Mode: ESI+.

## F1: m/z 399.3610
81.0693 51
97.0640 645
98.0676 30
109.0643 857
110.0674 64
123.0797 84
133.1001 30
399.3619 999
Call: [M+H]+ of C28H46O; a weak lead is CCC(C)CCCC(C)C1CCC2C3CCC4=CC(=O)CCC4(C)C3CCC12C or something close to it. Class: Steroids and steroid derivatives. RT 21.7 min.
Peaks: m/z 81.0693 C6H9+ | m/z 97.0640 C6H9O+ | m/z 109.0643 C7H9O+ | m/z 123.0797 C8H11O+ | m/z 399.3619 C28H47O+ precursor
Candidates for C28H46O [M+H]+, with the chance of each: campest-4-en-3-one, CC(C)C(C)CCC(C)C1CCC2C3CCC4=CC(=O)CCC4(C)C3CCC12C 30% | CCC(C)CCCC(C)C1CCC2C3CCC4=CC(=O)CCC4(C)C3CCC12C 7% | CCC(CCCC1CCC2C3CCC4=CC(=O)CCC4(C)C3CCC12C)C(C)C 4% | CC(C)CCCC(C)C1CCC2C3C(C)CC4=CC(=O)CCC4(C)C3CCC12C 3% | none of these 56%

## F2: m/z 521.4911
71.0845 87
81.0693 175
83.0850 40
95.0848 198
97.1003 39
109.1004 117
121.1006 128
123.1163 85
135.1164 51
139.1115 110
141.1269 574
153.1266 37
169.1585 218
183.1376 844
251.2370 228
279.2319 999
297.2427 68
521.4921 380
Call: Ranked ion formulas (unconfirmed): C34H65O3+, score 0.85. Under C34H65O3+: fragments: 297.2427 C18H33O3+, 279.2319 C18H31O2+, 251.2370 C17H31O+, 183.1376 C11H19O2+, 169.1585 C11H21O+, 141.1269 C9H17O+, 139.1115 C9H15O+, 135.1164 C10H15+, 123.1163 C9H15+, 121.1006 C9H13+, 109.1004 C8H13+, 95.0848 C7H11+, 81.0693 C6H9+, 71.0845 C5H11+. RT 21.7 min.

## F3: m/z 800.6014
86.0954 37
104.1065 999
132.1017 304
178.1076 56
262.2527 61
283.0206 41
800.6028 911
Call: Best ion formula, uncertain: C48H82NO8+. RT 23.7 min.
Peaks: m/z 104.1065 C5H14NO+ | m/z 132.1017 C6H14NO2+ | m/z 178.1076 C7H16NO4+ | m/z 262.2527 C18H32N+ | m/z 800.6028 C48H82NO8+ precursor

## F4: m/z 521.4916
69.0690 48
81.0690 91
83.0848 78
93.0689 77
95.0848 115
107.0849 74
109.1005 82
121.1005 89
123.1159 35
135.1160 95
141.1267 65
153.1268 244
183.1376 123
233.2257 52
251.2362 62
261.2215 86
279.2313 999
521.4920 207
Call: Ranked ion formulas (unconfirmed): C34H65O3+, score 0.89. Under C34H65O3+: fragments: 279.2313 C18H31O2+, 261.2215 C18H29O+, 251.2362 C17H31O+, 233.2257 C17H29+, 183.1376 C11H19O2+, 153.1268 C10H17O+, 141.1267 C9H17O+, 135.1160 C10H15+, 121.1005 C9H13+, 109.1005 C8H13+, 107.0849 C8H11+, 95.0848 C7H11+, 93.0689 C7H9+, 83.0848 C6H11+, 81.0690 C6H9+, 69.0690 C5H9+. RT 21.9 min.

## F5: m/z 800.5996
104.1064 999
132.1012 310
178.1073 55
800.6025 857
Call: Best ion formula, uncertain: C48H82NO8+. RT 23.1 min.
Peaks: m/z 104.1064 C5H14NO+ | m/z 132.1012 C6H14NO2+ | m/z 178.1073 C7H16NO4+ | m/z 800.6025 C48H82NO8+ precursor

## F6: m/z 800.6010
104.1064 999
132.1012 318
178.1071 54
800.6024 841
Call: Best ion formula, uncertain: C48H82NO8+. RT 23.1 min.
Peaks: m/z 104.1064 C5H14NO+ | m/z 132.1012 C6H14NO2+ | m/z 178.1071 C7H16NO4+ | m/z 800.6024 C48H82NO8+ precursor

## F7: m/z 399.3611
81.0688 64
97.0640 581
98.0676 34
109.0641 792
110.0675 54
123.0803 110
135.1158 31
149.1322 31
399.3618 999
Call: [M+H]+ of C28H46O; a weak lead is CCC(C)CCCC(C)C1CCC2C3CCC4=CC(=O)CCC4(C)C3CCC12C or something close to it. Class: Steroids and steroid derivatives. RT 21.7 min.
Peaks: m/z 81.0688 C6H9+ | m/z 97.0640 C6H9O+ | m/z 109.0641 C7H9O+ | m/z 123.0803 C8H11O+ | m/z 399.3618 C28H47O+ precursor
Candidates for C28H46O [M+H]+, with the chance of each: campest-4-en-3-one, CC(C)C(C)CCC(C)C1CCC2C3CCC4=CC(=O)CCC4(C)C3CCC12C 30% | CCC(C)CCCC(C)C1CCC2C3CCC4=CC(=O)CCC4(C)C3CCC12C 7% | CCC(CCCC1CCC2C3CCC4=CC(=O)CCC4(C)C3CCC12C)C(C)C 4% | CC(C)CCCC(C)C1CCC2C3C(C)CC4=CC(=O)CCC4(C)C3CCC12C 3% | none of these 56%

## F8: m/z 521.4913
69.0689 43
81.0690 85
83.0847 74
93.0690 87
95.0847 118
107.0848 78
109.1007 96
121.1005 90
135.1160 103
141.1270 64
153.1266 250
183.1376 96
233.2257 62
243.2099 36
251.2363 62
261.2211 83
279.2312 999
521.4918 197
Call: Ranked ion formulas (unconfirmed): C34H65O3+, score 0.87. Under C34H65O3+: main product ions: 279.2312 C18H31O2+, 261.2211 C18H29O+, 251.2363 C17H31O+, 233.2257 C17H29+, 183.1376 C11H19O2+, 153.1266 C10H17O+, 141.1270 C9H17O+, 135.1160 C10H15+, 121.1005 C9H13+, 109.1007 C8H13+, 107.0848 C8H11+, 95.0847 C7H11+, 93.0690 C7H9+, 83.0847 C6H11+, 81.0690 C6H9+, 69.0689 C5H9+. RT 21.9 min.

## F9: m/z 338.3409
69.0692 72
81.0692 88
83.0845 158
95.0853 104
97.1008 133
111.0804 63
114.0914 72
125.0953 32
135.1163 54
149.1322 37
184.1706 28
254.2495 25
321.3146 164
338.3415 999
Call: A weak lead: FA 22:1 amide, C22H43NO, [M+H]+. RT 22.2 min.
Peaks: m/z 69.0692 C5H9+ | m/z 81.0692 C6H9+ | m/z 83.0845 C6H11+ | m/z 95.0853 C7H11+ | m/z 97.1008 C7H13+ | m/z 111.0804 C7H11O+ | m/z 114.0914 C6H12NO+ | m/z 125.0953 C8H13O+ | m/z 135.1163 C10H15+ | m/z 149.1322 C11H17+ (C11H27NO lost) | m/z 321.3146 C22H41O+ (NH3 lost) | m/z 338.3415 C22H44NO+ precursor

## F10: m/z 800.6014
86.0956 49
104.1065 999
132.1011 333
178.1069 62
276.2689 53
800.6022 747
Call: Best ion formula, uncertain: C48H82NO8+. RT 23.6 min.
Peaks: m/z 86.0956 C5H12N+ | m/z 104.1065 C5H14NO+ | m/z 132.1011 C6H14NO2+ | m/z 178.1069 C7H16NO4+ | m/z 800.6022 C48H82NO8+ precursor

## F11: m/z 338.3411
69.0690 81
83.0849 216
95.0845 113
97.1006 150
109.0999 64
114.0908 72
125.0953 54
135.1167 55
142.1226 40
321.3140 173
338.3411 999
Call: A weak lead: FA 22:1 amide, C22H43NO, [M+H]+. RT 23.7 min.
Peaks: m/z 69.0690 C5H9+ | m/z 83.0849 C6H11+ | m/z 95.0845 C7H11+ | m/z 97.1006 C7H13+ | m/z 109.0999 C8H13+ | m/z 114.0908 C6H12NO+ | m/z 125.0953 C8H13O+ | m/z 135.1167 C10H15+ | m/z 142.1226 C8H16NO+ (C14H28 lost) | m/z 321.3140 C22H41O+ (NH3 lost) | m/z 338.3411 C22H44NO+ precursor

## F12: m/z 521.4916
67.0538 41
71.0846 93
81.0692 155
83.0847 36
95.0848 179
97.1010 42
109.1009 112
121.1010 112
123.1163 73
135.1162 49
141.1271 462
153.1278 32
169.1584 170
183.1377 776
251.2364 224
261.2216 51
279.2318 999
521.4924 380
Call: Ranked ion formulas (unconfirmed): C34H65O3+, score 0.87. Under C34H65O3+: fragments: 279.2318 C18H31O2+, 251.2364 C17H31O+, 183.1377 C11H19O2+, 169.1584 C11H21O+, 141.1271 C9H17O+, 135.1162 C10H15+, 123.1163 C9H15+, 121.1010 C9H13+, 109.1009 C8H13+, 97.1010 C7H13+, 95.0848 C7H11+, 81.0692 C6H9+, 71.0846 C5H11+, 67.0538 C5H7+. RT 21.7 min.

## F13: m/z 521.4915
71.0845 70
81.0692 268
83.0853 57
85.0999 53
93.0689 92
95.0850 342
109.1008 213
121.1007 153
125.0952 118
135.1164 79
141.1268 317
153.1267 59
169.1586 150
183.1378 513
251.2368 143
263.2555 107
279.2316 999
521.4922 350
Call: Ranked ion formulas (unconfirmed): C34H65O3+, score 0.83. Under C34H65O3+: assigned ions: 279.2316 C18H31O2+, 251.2368 C17H31O+, 183.1378 C11H19O2+, 169.1586 C11H21O+, 153.1267 C10H17O+, 141.1268 C9H17O+, 135.1164 C10H15+, 125.0952 C8H13O+, 121.1007 C9H13+, 109.1008 C8H13+, 95.0850 C7H11+, 93.0689 C7H9+, 85.0999 C6H13+, 83.0853 C6H11+, 81.0692 C6H9+, 71.0845 C5H11+. RT 21.6 min.

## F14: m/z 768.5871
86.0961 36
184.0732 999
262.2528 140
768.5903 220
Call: Best ion formula, uncertain: C44H83NO7P+. RT 21.8 min.
Peaks: m/z 184.0732 C5H15NO4P+ | m/z 262.2528 C18H32N+ | m/z 768.5903 C44H83NO7P+ precursor

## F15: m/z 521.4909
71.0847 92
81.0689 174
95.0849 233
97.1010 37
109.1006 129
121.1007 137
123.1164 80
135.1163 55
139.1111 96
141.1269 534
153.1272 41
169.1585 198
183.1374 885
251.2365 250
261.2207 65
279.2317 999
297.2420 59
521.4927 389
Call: Ranked ion formulas (unconfirmed): C34H65O3+, score 0.84. Under C34H65O3+: assigned ions: 297.2420 C18H33O3+, 279.2317 C18H31O2+, 261.2207 C18H29O+, 251.2365 C17H31O+, 183.1374 C11H19O2+, 169.1585 C11H21O+, 153.1272 C10H17O+, 141.1269 C9H17O+, 139.1111 C9H15O+, 135.1163 C10H15+, 123.1164 C9H15+, 121.1007 C9H13+, 109.1006 C8H13+, 95.0849 C7H11+, 81.0689 C6H9+, 71.0847 C5H11+. RT 21.7 min.

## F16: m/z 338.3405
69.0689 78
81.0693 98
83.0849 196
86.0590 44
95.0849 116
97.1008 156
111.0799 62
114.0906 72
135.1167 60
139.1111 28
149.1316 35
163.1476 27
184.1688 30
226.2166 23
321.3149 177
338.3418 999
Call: A weak lead: FA 22:1 amide, C22H43NO, [M+H]+. RT 21.7 min.
Peaks: m/z 69.0689 C5H9+ | m/z 81.0693 C6H9+ | m/z 83.0849 C6H11+ | m/z 86.0590 C4H8NO+ | m/z 95.0849 C7H11+ | m/z 97.1008 C7H13+ | m/z 111.0799 C7H11O+ | m/z 114.0906 C6H12NO+ | m/z 135.1167 C10H15+ | m/z 139.1111 C9H15O+ (C13H29N lost) | m/z 149.1316 C11H17+ (C11H27NO lost) | m/z 163.1476 C12H19+ (C10H25NO lost) | m/z 184.1688 C11H22NO+ (C11H22 lost) | m/z 226.2166 C14H28NO+ (C8H16 lost) | m/z 321.3149 C22H41O+ (NH3 lost) | m/z 338.3418 C22H44NO+ precursor

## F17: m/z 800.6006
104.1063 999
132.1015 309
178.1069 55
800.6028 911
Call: Best ion formula, uncertain: C48H82NO8+. RT 23.2 min.
Peaks: m/z 104.1063 C5H14NO+ | m/z 132.1015 C6H14NO2+ | m/z 178.1069 C7H16NO4+ | m/z 800.6028 C48H82NO8+ precursor

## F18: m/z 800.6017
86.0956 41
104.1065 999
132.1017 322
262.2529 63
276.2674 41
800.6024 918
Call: Best ion formula, uncertain: C48H82NO8+. RT 23.6 min.
Peaks: m/z 86.0956 C5H12N+ | m/z 104.1065 C5H14NO+ | m/z 132.1017 C6H14NO2+ | m/z 262.2529 C18H32N+ | m/z 276.2674 C19H34N+ | m/z 800.6024 C48H82NO8+ precursor

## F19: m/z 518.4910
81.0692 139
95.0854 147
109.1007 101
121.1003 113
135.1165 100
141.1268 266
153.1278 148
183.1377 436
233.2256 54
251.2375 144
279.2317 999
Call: Best ion formula, uncertain: C34H64NO2+. This scan alone may not settle the call. RT 21.8 min.
Peaks: m/z 81.0692 C6H9+ | m/z 95.0854 C7H11+ | m/z 109.1007 C8H13+ | m/z 121.1003 C9H13+ | m/z 135.1165 C10H15+ | m/z 141.1268 C9H17O+ | m/z 183.1377 C11H19O2+ | m/z 233.2256 C17H29+ | m/z 279.2317 C18H31O2+

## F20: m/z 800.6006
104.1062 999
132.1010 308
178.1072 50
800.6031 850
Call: Best ion formula, uncertain: C48H82NO8+. RT 22.6 min.
Peaks: m/z 104.1062 C5H14NO+ | m/z 132.1010 C6H14NO2+ | m/z 178.1072 C7H16NO4+ | m/z 800.6031 C48H82NO8+ precursor

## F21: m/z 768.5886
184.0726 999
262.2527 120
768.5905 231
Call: Ion formula C44H83NO7P+; adduct and structure open. Class: Glycerophospholipids. RT 21.8 min.
Peaks: m/z 184.0726 C5H15NO4P+ | m/z 262.2527 C18H32N+ | m/z 768.5905 C44H83NO7P+ precursor

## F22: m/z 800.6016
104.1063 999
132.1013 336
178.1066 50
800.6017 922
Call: Best ion formula, uncertain: C48H82NO8+. RT 22.6 min.
Peaks: m/z 104.1063 C5H14NO+ | m/z 132.1013 C6H14NO2+ | m/z 178.1066 C7H16NO4+ | m/z 800.6017 C48H82NO8+ precursor

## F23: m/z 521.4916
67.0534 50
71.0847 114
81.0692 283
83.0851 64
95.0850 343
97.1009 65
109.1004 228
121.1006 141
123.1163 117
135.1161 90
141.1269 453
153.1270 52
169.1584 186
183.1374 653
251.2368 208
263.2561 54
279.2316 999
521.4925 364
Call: Ranked ion formulas (unconfirmed): C34H65O3+, score 0.89. Under C34H65O3+: peaks explained: 279.2316 C18H31O2+, 251.2368 C17H31O+, 183.1374 C11H19O2+, 169.1584 C11H21O+, 153.1270 C10H17O+, 141.1269 C9H17O+, 135.1161 C10H15+, 123.1163 C9H15+, 121.1006 C9H13+, 109.1004 C8H13+, 97.1009 C7H13+, 95.0850 C7H11+, 83.0851 C6H11+, 81.0692 C6H9+, 71.0847 C5H11+, 67.0534 C5H7+. RT 21.6 min.

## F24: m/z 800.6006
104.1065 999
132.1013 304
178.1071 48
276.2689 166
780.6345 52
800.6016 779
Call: C48H82NO8+; most likely C48H81NO8 as [M+H]+. No structure assigned. Class: Glycerolipids. RT 23.4 min.
Peaks: m/z 104.1065 C5H14NO+ | m/z 132.1013 C6H14NO2+ | m/z 178.1071 C7H16NO4+ | m/z 800.6016 C48H82NO8+ precursor

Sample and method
Organism or sample type: Montastraea cavernosa
Acquired on: impact II
Preparation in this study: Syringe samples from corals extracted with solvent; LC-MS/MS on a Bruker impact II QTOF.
Run details: treatment: probiotic paste; material: coral syringe sample
Dataset: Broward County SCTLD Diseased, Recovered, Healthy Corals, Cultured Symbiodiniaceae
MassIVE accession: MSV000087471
